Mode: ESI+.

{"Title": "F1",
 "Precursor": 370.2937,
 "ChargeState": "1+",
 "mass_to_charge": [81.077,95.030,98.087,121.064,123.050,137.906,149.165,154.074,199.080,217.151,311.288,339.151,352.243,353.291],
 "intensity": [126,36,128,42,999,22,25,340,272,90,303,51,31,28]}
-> Tentative composition C21H40NO4+. This scan alone may not settle the call. Much of the strong signal is not assigned to this ion. It comes off at 545 s.

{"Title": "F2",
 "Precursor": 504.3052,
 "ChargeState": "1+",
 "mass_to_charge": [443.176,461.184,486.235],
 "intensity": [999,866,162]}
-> Tentative composition C23H48NNaO7P+. This scan alone may not settle the call. Much of the strong signal is not assigned to this ion. It comes off at 555 s.

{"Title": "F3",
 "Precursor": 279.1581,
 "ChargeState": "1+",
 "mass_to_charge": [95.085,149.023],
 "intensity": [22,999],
 "ann": ["","C8H5O3+"]}
-> Tentatively Dibutyl phthalate, CCCCOC(=O)c1ccccc1C(=O)OCCCC or a related isomer (C16H22O4, [M+H]+). Estimated probability 0.52. It comes off at 568 s.
Chance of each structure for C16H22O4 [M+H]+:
- 0.52 Dibutyl phthalate, CCCCOC(=O)c1ccccc1C(=O)OCCCC
- 0.07 Diisobutyl phthalate, CC(C)COC(=O)c1ccccc1C(=O)OCC(C)C
- 0.05 MEHP, CCCCC(CC)COC(=O)c1ccccc1C(=O)O
- 0.36 other

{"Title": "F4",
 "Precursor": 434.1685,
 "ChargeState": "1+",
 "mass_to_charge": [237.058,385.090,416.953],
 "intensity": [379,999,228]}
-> Tentative composition C22H26F2N3O2S+. This scan alone may not settle the call. Much of the strong signal is not assigned to this ion. It comes off at 597 s.

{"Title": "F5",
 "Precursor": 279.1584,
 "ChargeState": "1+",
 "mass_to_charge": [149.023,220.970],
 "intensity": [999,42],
 "ann": ["C8H5O3+",""]}
-> Ion C16H23O4+, likely [M+H]+ of C16H22O4; structure open. Estimated probability 0.96. It comes off at 597 s.
Chance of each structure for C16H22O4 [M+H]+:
- 0.30 Dibutyl phthalate, CCCCOC(=O)c1ccccc1C(=O)OCCCC
- 0.11 Diisobutyl phthalate, CC(C)COC(=O)c1ccccc1C(=O)OCC(C)C
- 0.08 MEHP, CCCCC(CC)COC(=O)c1ccccc1C(=O)O
- 0.05 Octyl hydrogen phthalate, CCCCCCCCOC(=O)c1ccccc1C(=O)O
- 0.46 other

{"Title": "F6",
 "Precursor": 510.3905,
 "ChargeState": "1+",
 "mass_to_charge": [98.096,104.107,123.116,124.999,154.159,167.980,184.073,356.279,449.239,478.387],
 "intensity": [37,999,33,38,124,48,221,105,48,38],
 "ann": ["","C5H14NO+","","","C10H20N+","","C5H15NO4P+","","",""]}
-> Tentatively the lipid LPC O-18:0 (C26H56NO6P, [M+H]+). Estimated probability 0.66. It comes off at 599 s.

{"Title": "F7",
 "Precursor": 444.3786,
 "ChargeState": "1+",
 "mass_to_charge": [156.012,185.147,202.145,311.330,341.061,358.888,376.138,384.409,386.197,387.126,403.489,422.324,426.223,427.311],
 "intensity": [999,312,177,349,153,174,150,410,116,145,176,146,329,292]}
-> Likely siloxane background ion. This scan alone may not settle the call. Estimated probability 0.93. It comes off at 617 s.

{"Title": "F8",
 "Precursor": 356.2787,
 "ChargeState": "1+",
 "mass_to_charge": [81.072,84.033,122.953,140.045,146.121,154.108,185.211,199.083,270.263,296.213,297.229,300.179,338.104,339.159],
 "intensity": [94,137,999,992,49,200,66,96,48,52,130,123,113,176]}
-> Tentative composition C20H38NO4+. This scan alone may not settle the call. Much of the strong signal is not assigned to this ion. It comes off at 618 s.

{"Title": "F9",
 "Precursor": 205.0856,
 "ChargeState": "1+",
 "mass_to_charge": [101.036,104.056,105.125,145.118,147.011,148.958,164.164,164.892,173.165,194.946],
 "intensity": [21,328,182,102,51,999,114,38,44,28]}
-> Tentative composition C12H13O3+. This scan alone may not settle the call. Much of the strong signal is not assigned to this ion. It comes off at 620 s.

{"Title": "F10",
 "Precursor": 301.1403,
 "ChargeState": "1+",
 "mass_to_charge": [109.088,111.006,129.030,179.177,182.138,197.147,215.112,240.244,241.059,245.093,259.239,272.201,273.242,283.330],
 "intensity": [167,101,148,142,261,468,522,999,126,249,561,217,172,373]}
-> Composition C16H22NaO4+; not identified further. Another ion of the same compound would help confirm this. It comes off at 623 s.

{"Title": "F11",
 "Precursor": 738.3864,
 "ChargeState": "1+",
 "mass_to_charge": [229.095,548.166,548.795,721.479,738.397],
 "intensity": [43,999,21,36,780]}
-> Tentative composition C42H57KN3O6+. Another ion of the same compound would help confirm this. Much of the strong signal is not assigned to this ion. It comes off at 629 s.

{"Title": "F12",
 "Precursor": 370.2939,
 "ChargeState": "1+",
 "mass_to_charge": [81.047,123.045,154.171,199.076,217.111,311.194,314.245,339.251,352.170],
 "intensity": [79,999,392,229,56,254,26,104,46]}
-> Tentative composition C21H40NO4+. It comes off at 631 s.

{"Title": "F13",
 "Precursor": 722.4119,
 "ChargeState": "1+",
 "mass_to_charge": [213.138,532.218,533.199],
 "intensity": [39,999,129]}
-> Tentative composition C42H57N3NaO6+. This scan alone may not settle the call. It comes off at 631 s.

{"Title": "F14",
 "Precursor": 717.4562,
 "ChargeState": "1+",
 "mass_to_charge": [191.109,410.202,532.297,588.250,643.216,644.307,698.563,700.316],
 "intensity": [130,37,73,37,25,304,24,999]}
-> Tentative composition C42H61N4O6+. This scan alone may not settle the call. Much of the strong signal is not assigned to this ion. It comes off at 632 s.

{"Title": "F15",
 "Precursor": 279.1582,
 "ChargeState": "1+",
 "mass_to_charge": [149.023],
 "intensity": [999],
 "ann": ["C8H5O3+"]}
-> Tentatively Dibutyl phthalate, CCCCOC(=O)c1ccccc1C(=O)OCCCC or a related isomer (C16H22O4, [M+H]+). Estimated probability 0.52. It comes off at 634 s.
Chance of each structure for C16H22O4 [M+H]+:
- 0.52 Dibutyl phthalate, CCCCOC(=O)c1ccccc1C(=O)OCCCC
- 0.07 Diisobutyl phthalate, CC(C)COC(=O)c1ccccc1C(=O)OCC(C)C
- 0.05 MEHP, CCCCC(CC)COC(=O)c1ccccc1C(=O)O
- 0.36 other

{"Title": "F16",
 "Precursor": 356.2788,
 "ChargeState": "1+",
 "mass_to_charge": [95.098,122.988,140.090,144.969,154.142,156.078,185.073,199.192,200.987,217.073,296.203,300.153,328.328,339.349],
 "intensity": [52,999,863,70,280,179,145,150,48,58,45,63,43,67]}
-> Tentative composition C20H38NO4+. This scan alone may not settle the call. Much of the strong signal is not assigned to this ion. It comes off at 643 s.

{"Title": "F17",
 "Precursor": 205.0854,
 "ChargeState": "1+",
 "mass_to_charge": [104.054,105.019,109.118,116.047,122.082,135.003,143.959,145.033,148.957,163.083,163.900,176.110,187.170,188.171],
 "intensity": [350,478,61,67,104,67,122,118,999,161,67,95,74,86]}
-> Tentative composition C12H13O3+. This scan alone may not settle the call. Much of the strong signal is not assigned to this ion. It comes off at 649 s.

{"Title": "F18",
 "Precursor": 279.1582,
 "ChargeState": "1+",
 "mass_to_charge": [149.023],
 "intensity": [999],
 "ann": ["C8H5O3+"]}
-> Ion C16H23O4+, likely [M+H]+ of C16H22O4; structure open. Estimated probability 0.84. It comes off at 655 s.
Chance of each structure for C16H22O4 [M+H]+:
- 0.29 Dibutyl phthalate, CCCCOC(=O)c1ccccc1C(=O)OCCCC
- 0.08 Diisobutyl phthalate, CC(C)COC(=O)c1ccccc1C(=O)OCC(C)C
- 0.06 Octyl hydrogen phthalate, CCCCCCCCOC(=O)c1ccccc1C(=O)O
- 0.57 other

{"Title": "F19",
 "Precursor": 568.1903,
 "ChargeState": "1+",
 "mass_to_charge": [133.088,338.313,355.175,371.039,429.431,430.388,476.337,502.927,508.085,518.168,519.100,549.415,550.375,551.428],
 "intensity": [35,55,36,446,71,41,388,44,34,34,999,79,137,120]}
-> Likely siloxane background ion. This scan alone may not settle the call. Estimated probability 0.93. It comes off at 662 s.

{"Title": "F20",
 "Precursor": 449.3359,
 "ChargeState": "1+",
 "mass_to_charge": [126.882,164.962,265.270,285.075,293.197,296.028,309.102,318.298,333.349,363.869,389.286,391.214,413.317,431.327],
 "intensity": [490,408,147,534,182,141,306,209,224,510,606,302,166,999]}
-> Tentative composition C26H45N2O4+. Much of the strong signal is not assigned to this ion. It comes off at 674 s.

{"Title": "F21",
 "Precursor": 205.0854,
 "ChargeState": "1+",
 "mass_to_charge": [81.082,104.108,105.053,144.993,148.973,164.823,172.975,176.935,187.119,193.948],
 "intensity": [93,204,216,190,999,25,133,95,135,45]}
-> Composition C12H13O3+; not identified further. This scan alone may not settle the call. Much of the strong signal is not assigned to this ion. It comes off at 675 s.

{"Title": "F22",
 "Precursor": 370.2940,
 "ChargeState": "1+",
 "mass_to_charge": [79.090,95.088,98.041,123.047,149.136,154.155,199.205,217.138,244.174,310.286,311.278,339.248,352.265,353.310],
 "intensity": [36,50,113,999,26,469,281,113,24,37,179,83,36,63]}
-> Tentative composition C21H40NO4+. Much of the strong signal is not assigned to this ion. It comes off at 682 s.

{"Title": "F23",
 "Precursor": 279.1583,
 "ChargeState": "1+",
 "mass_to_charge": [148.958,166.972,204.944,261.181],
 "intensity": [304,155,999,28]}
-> Composition C16H23O4+; not identified further. This scan alone may not settle the call. Much of the strong signal is not assigned to this ion. It comes off at 688 s.

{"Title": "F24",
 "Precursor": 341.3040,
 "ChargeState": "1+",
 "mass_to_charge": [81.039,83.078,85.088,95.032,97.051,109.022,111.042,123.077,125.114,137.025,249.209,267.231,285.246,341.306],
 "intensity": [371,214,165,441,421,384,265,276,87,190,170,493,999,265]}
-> Composition C21H41O3+; not identified further. This scan alone may not settle the call. Much of the strong signal is not assigned to this ion. It comes off at 694 s.

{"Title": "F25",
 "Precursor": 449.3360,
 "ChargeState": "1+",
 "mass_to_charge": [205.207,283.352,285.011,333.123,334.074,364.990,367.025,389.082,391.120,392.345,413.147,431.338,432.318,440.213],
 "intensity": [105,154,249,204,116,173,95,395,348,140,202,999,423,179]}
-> Tentative composition C26H45N2O4+. This scan alone may not settle the call. Much of the strong signal is not assigned to this ion. It comes off at 695 s.

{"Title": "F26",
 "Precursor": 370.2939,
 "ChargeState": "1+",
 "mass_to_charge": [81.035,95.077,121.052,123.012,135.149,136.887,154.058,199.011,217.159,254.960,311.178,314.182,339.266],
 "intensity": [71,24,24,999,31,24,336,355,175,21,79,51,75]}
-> Tentative composition C21H40NO4+. This scan alone may not settle the call. Much of the strong signal is not assigned to this ion. It comes off at 713 s.

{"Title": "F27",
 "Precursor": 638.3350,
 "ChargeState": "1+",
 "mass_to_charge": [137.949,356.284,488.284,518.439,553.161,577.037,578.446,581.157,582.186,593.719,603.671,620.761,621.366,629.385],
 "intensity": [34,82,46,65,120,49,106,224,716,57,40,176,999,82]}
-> Tentative composition C33H54NO7P2+. Another ion of the same compound would help confirm this. Much of the strong signal is not assigned to this ion. It comes off at 716 s.

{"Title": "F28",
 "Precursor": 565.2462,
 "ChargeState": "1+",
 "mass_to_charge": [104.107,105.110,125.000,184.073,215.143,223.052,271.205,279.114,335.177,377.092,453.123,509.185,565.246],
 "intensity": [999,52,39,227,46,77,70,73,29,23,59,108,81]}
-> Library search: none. Formula: undetermined. Neutral losses: C4H8 to 509.185. By mass alone: 104.107 C5H14NO+. Commonly read as 104.107 (choline), though other structures fit. It comes off at 716 s.

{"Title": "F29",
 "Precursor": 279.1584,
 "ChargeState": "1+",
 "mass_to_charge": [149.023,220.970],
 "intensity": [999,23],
 "ann": ["C8H5O3+",""]}
-> Ion C16H23O4+, likely [M+H]+ of C16H22O4; structure open. Estimated probability 0.96. It comes off at 733 s.
Chance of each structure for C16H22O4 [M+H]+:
- 0.30 Dibutyl phthalate, CCCCOC(=O)c1ccccc1C(=O)OCCCC
- 0.11 Diisobutyl phthalate, CC(C)COC(=O)c1ccccc1C(=O)OCC(C)C
- 0.08 MEHP, CCCCC(CC)COC(=O)c1ccccc1C(=O)O
- 0.05 Octyl hydrogen phthalate, CCCCCCCCOC(=O)c1ccccc1C(=O)O
- 0.46 other

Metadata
Sample origin: Homo sapiens
Instrument: LTQ Velos ETD
Study design: Plasma lipidomics (LC-MS/MS) of people in a rare undiagnosed disease network, their relatives and a reference population without known metabolic disease. The design supports comparing patient and family samples against reference individuals, with blanks and NIST plasma QCs monitoring data quality.
This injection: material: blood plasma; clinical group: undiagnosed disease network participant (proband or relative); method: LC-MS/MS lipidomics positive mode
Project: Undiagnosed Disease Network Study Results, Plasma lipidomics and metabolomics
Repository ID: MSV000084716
